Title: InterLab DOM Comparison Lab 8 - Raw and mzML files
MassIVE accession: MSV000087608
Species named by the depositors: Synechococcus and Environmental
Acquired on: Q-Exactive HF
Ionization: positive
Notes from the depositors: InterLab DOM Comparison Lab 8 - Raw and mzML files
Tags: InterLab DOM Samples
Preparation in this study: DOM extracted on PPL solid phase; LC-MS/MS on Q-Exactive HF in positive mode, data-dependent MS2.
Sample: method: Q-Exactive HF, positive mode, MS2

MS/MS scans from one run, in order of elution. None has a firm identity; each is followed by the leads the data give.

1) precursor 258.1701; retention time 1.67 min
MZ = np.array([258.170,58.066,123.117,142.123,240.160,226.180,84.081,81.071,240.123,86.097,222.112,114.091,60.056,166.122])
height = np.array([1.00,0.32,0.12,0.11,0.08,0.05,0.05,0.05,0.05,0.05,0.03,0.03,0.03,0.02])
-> Fragment formulas: 240.160 C13H22NO3+, 142.123 C8H16NO+, 123.117 C9H15+, 84.081 C5H10N+, 81.071 C6H9+, 58.066 C3H8N+. Ion C13H24NO4+, likely [M+H]+ of C13H23NO4; structure open. (p = 0.81)

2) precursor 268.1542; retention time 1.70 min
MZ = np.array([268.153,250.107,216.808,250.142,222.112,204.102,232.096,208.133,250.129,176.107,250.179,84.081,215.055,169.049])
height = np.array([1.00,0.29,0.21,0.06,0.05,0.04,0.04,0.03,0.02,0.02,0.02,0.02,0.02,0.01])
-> Ion formula probably C14H22NO4+. This ion alone may not settle the call.

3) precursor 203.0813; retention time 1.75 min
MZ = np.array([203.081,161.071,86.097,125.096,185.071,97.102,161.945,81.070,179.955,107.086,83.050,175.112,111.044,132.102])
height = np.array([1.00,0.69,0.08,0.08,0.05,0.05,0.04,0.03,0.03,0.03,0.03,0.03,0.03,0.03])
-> Fragments: 185.071 C11H9N2O+, 161.071 C9H9N2O+, 107.086 C8H11+. Ion C11H11N2O2+, likely [M+H]+ of C11H10N2O2; structure open. (p = 0.79)

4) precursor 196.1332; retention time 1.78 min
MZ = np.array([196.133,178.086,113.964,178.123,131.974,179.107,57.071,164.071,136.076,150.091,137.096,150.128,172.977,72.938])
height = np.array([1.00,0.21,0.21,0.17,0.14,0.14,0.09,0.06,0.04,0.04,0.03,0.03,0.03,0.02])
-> Peaks explained: 179.107 C11H15O2+, 178.123 C11H16NO+, 57.071 C4H9+. Ion formula probably C11H18NO2+.

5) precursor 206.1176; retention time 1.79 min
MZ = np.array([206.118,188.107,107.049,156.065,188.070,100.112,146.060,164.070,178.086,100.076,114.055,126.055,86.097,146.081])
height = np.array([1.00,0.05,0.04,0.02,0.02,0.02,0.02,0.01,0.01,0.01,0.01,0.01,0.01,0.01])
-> Main product ions: 188.107 C12H14NO+, 164.070 C9H10NO2+, 146.060 C9H8NO+, 107.049 C7H7O+. Ion formula probably C12H16NO2+. (p = 0.70)

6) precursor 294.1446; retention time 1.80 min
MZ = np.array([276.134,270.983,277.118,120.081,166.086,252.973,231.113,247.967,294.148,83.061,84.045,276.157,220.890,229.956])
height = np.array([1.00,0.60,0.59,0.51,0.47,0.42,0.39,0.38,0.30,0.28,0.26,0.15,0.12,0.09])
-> Fragments: 277.118 C14H17N2O4+, 276.134 C14H18N3O3+, 166.086 C9H12NO2+, 120.081 C8H10N+. [M+H]+ of C14H19N3O4; a weak lead is Gln-Phe, NC(=O)CCC(N)C(=O)NC(Cc1ccccc1)C(=O)O or something close to it. Class: Carboxylic acids and derivatives. (p = 0.51).
Structure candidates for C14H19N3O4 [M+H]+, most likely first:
  Gln-Phe, NC(=O)CCC(N)C(=O)NC(Cc1ccccc1)C(=O)O, p=42%
  not listed, p=58%

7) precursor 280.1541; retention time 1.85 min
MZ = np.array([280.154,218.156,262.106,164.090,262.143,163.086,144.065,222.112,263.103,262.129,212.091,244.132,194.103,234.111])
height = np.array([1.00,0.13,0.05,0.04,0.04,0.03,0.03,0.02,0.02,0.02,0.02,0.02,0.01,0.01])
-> Fragments: 262.143 C15H20NO3+, 144.065 C6H10NO3+. Ion formula probably C15H22NO4+.

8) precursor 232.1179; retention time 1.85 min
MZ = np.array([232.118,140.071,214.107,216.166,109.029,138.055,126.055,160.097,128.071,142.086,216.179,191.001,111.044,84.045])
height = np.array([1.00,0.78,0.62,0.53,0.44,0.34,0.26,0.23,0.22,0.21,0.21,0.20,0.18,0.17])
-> Fragment formulas: 214.107 C10H16NO4+, 140.071 C7H10NO2+, 138.055 C7H8NO2+, 109.029 C6H5O2+. Ion formula probably C10H18NO5+. (p = 0.79)

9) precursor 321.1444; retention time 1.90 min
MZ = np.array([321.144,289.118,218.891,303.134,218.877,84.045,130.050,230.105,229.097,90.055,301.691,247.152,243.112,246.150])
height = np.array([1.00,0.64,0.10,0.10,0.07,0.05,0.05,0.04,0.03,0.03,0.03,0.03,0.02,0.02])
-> Peaks explained: 303.134 C16H19N2O4+, 289.118 C15H17N2O4+. Ion formula probably C16H21N2O5+. (p = 0.64)

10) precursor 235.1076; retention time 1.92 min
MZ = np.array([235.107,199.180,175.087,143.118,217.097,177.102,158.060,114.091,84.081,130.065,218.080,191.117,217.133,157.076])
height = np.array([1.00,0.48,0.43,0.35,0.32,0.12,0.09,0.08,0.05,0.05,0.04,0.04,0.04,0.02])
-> Fragments: 217.097 C12H13N2O2+, 177.102 C10H13N2O+, 175.087 C10H11N2O+, 158.060 C10H8NO+, 114.091 C6H12NO+, 84.081 C5H10N+. The ion is C12H15N2O3+. Possibly formed in the source. (p = 0.99)

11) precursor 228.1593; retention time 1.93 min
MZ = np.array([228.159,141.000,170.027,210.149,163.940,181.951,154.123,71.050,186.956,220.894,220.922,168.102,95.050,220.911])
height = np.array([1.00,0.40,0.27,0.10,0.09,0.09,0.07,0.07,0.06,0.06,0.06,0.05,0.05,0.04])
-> Fragments: 210.149 C12H20NO2+, 154.123 C9H16NO+. Ion C12H22NO3+, likely [M+H]+ of C12H21NO3; structure open.

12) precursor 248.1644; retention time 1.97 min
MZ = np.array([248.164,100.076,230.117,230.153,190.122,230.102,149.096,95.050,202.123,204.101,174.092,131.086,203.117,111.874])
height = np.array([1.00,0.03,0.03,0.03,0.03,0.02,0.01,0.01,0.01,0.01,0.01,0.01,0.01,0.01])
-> Main product ions: 190.122 C12H16NO+, 100.076 C5H10NO+. Ion C15H22NO2+, likely [M+H]+ of C15H21NO2; structure open.

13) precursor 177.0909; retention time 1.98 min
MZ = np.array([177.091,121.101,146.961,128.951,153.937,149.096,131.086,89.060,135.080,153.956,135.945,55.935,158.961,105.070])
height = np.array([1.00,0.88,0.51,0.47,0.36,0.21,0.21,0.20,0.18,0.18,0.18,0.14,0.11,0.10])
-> Peaks explained: 149.096 C10H13O+, 131.086 C10H11+, 121.101 C9H13+. Ion formula probably C11H13O2+.

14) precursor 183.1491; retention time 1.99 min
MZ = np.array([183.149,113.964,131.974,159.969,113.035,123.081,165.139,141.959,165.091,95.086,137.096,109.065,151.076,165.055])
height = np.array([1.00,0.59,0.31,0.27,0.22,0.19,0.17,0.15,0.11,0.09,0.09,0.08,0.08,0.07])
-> Ion formula probably C10H19N2O+. This spectrum alone may not be enough to confirm it.

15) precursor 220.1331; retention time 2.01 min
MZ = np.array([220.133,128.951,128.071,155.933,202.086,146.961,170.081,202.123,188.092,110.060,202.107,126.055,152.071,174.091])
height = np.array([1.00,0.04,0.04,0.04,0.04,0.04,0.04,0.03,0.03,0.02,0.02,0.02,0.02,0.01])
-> Assigned ions: 202.123 C13H16NO+, 128.071 C6H10NO2+. Ion formula probably C13H18NO2+.
